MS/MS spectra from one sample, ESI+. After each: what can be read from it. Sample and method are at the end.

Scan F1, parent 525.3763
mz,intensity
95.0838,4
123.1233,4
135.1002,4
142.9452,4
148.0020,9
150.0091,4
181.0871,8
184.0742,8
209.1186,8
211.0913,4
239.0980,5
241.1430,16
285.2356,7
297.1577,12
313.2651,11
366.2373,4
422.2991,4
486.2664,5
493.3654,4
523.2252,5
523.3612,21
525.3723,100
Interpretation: Best ion formula, uncertain: C26H55NO7P+. What was isolated is the M+1 isotope of that ion. Confidence 0.53. tR 479 s.

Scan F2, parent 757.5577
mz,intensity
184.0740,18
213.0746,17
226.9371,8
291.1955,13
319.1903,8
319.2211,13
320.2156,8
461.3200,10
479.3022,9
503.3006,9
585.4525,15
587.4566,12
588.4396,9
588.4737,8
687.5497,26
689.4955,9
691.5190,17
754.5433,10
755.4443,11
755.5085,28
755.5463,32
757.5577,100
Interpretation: Losses from the precursor: C5H8 to 689.4955. No formula scored well. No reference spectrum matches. tR 571 s.

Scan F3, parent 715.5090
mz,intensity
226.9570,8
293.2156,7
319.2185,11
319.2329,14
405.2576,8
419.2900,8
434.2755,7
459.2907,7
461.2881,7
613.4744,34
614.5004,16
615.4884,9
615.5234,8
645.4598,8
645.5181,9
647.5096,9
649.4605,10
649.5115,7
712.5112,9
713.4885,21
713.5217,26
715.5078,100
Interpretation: Best ion formula, uncertain: C39H73NO8P+. What was isolated is the M+1 isotope of that ion. tR 560 s.

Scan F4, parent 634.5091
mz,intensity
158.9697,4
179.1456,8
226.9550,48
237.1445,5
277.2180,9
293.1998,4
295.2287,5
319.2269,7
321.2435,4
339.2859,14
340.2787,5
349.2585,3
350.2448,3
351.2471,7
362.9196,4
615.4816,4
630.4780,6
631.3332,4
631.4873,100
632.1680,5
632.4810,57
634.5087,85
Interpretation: Best ion formula, uncertain: C39H69O6+. What was isolated is the M+1 isotope of that ion. tR 545 s.

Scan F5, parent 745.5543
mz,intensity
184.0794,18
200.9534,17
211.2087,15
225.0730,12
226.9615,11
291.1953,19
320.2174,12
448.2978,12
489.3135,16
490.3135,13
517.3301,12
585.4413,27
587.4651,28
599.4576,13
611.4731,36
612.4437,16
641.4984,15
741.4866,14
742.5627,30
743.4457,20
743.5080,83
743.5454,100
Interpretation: Best ion formula, uncertain: C41H79NO8P+. What was isolated is the M+1 isotope of that ion. tR 557 s.

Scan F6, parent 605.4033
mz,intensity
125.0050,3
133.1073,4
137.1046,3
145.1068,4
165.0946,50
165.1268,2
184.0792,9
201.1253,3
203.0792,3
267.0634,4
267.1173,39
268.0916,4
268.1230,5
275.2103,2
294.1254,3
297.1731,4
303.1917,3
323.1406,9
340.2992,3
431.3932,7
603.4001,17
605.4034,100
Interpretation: Best ion formula, uncertain: C35H57O8+. This ion alone may not settle the call. tR 485 s.

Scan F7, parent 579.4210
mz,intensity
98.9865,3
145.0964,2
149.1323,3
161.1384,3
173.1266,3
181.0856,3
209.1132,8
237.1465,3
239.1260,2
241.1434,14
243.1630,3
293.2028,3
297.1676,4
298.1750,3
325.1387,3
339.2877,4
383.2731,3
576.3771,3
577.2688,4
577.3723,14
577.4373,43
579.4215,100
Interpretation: Low-mass fragments fit 161.1384 C6H17N4O+, 149.1323 C11H17+. No formula scored well. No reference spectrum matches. tR 507 s.

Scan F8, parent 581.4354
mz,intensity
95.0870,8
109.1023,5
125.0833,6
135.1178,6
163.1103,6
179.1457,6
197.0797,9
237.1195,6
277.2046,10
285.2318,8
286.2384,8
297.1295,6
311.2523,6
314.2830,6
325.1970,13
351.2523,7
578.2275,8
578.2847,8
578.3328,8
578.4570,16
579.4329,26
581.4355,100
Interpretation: Best ion formula, uncertain: C36H62KO3+. This ion alone may not settle the call. tR 522 s.

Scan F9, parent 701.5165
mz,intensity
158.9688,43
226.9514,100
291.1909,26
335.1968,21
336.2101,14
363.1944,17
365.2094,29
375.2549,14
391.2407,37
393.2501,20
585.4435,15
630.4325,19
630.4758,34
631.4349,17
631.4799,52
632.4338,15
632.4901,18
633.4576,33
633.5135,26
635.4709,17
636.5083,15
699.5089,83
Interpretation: Best ion formula, uncertain: C44H70NaO5+. This ion alone may not settle the call. tR 542 s.

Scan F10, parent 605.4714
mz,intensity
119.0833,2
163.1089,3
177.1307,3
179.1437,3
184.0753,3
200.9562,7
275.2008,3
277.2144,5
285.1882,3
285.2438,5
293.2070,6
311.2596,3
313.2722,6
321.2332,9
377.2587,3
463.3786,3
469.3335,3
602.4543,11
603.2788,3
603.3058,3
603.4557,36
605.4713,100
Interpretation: Best ion formula, uncertain: C35H66NaO6+. A better scan would help confirm this. tR 527 s.

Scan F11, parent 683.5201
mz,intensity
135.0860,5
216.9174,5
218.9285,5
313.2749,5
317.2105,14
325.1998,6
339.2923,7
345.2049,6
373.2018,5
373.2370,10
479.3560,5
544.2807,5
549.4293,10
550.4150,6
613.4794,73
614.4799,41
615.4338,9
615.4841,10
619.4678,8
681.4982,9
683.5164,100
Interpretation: Best ion formula, uncertain: C41H72NaO6+. tR 569 s.
Peaks: 313.2749: C19H37O3+; 549.4293: C35H58NaO3+; 683.5164: C41H72NaO6+ precursor

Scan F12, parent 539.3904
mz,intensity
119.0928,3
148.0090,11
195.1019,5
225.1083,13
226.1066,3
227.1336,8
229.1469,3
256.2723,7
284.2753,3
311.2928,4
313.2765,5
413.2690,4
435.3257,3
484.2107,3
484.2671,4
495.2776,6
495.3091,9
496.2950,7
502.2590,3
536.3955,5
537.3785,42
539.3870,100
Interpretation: No formula scored well. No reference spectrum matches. tR 495 s.

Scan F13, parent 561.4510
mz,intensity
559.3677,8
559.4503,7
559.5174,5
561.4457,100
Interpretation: Best ion formula, uncertain: C33H62NaO5+. A better scan would help confirm this. tR 562 s.

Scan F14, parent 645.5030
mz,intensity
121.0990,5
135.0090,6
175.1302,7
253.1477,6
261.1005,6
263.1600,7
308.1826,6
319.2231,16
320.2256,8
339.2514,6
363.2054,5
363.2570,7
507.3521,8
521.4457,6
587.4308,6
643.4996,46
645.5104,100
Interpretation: Best ion formula, uncertain: C38H70NaO6+. A better scan would help confirm this. tR 566 s.

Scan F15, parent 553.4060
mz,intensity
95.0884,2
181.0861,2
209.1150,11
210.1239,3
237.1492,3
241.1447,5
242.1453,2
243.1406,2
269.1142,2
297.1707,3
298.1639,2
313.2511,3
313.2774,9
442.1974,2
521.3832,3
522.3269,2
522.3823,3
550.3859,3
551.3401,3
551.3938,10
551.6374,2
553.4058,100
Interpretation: Losses from the precursor: CH4O to 521.3832. No formula scored well. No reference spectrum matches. tR 503 s.

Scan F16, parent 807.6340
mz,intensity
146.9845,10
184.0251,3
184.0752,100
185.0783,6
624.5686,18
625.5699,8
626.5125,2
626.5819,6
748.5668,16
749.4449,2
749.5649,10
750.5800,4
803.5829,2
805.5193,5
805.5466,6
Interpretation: A weak lead: SM 42:5;O2, C47H87N2O6P, [M+H]+. A better scan would help confirm this. Confidence 0.70. tR 505 s.
Peaks: 146.9845: C4H4O4P+; 184.0752: C12H10NO+; 624.5686: C42H74NO2+; 748.5668: C44H79NO6P+ (C3H9N lost); 749.5649: C43H78N2O6P+ (C4H10 lost); 750.5800: C44H81NO6P+ (C3H7N lost)

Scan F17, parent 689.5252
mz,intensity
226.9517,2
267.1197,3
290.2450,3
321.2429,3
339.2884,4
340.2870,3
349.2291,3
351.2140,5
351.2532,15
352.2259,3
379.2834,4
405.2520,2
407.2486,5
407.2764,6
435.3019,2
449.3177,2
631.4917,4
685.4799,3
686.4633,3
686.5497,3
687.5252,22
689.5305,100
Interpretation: Composition C40H74NaO7+; not identified further. A better scan would help confirm this. tR 553 s.

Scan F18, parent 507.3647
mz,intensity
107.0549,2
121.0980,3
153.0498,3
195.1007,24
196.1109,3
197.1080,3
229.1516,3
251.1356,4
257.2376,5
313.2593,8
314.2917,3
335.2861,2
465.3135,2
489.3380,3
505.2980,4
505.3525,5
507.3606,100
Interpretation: Composition C28H52NaO6+; not identified further. A better scan would help confirm this. tR 485 s.

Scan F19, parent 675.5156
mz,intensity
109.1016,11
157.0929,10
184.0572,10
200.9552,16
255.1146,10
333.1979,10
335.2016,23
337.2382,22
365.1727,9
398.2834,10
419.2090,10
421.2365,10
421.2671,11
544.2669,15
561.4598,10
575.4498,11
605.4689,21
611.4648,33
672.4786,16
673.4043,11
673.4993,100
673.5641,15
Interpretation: Best ion formula, uncertain: C39H72NaO7+. This ion alone may not settle the call. tR 556 s.

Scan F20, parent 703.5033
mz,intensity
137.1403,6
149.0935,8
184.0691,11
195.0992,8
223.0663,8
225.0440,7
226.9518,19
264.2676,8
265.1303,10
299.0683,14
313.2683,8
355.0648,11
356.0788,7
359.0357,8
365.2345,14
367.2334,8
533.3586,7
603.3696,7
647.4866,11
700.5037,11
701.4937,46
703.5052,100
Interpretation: Best ion formula, uncertain: C40H72NaO8+. This ion alone may not settle the call. tR 514 s.

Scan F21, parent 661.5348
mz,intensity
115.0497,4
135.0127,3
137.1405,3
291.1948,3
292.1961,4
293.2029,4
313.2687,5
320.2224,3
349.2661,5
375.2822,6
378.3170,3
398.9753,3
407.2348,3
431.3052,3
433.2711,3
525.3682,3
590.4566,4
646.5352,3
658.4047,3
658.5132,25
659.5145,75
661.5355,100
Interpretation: Best ion formula, uncertain: C41H73O6+. A better scan would help confirm this. tR 568 s.

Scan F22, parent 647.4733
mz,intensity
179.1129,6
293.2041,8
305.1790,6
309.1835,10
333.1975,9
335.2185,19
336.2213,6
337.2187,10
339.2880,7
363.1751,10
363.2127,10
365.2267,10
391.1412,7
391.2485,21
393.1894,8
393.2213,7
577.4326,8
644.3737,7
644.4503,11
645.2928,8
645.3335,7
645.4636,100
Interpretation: Tentative formulas, best first: C34H68N2O7P+ 0.65; C36H63N4O6+ 0.13. If right, neutral C34H67N2O7P, [M+H]+. If C34H68N2O7P+: peaks explained: 577.4326 C30H62N2O6P+, 339.2880 C21H39O3+. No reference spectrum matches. tR 511 s.

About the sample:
Source given for the study: animalia
Mass spectrometer: maXis
Preparation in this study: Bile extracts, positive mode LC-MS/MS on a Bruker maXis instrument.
Sample metadata: material: bile; method: positive mode LC-MS/MS, maXis
Dataset: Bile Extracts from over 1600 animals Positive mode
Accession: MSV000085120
